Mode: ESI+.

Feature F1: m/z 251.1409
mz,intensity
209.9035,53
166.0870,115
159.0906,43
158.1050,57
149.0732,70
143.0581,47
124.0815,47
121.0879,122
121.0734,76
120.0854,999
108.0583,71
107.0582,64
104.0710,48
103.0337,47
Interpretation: Ranked ion formulas (unconfirmed): C10H23N2O3S+ (66% of fragment height). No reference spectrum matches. Elutes at 102 s.

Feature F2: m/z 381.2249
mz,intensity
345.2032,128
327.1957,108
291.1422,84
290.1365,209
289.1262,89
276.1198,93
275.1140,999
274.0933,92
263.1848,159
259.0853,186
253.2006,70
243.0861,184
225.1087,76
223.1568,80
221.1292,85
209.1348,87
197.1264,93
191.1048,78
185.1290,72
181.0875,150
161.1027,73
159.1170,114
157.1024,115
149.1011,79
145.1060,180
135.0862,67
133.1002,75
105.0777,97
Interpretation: Precursor loses 2 H2O to 345.2032, 3 H2O to 327.1957. Low-mass fragments fit 159.1170 C12H15+. No formula scored well. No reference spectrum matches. Elutes at 174 s.

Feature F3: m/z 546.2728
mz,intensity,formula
492.2397,245,C26H38NO6S+ loss of 3 H2O
474.2280,284,C26H36NO5S+ loss of H8O4
456.2161,151,
385.2375,157,
368.2311,189,
367.2265,625,
350.2185,256,
349.2148,816,C24H29O2+
339.2326,280,
332.2087,118,
331.2050,489,C24H27O+
321.2203,272,C23H29O+
307.2027,102,
303.2099,110,C23H27+
241.1223,141,C16H17O2+
239.1451,116,C14H23OS+
237.1303,106,C14H21OS+
227.1458,161,C13H23OS+
225.1318,140,
213.1289,111,
208.0661,999,
197.1347,128,C12H21S+
187.1154,139,C10H19OS+
175.1167,144,
157.1046,99,C9H17S+
147.1176,109,C11H15+
145.1056,114,C8H17S+
126.0270,917,
Interpretation: Best ion formula, uncertain: C26H44NO9S+. Class: Steroids and steroid derivatives. Estimated probability 0.53. Elutes at 176 s.

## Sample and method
Source given for the study: animalia
MS platform: maXis
Preparation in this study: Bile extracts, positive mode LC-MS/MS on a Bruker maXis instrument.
Method: positive mode LC-MS/MS, maXis
Material: bile
Project: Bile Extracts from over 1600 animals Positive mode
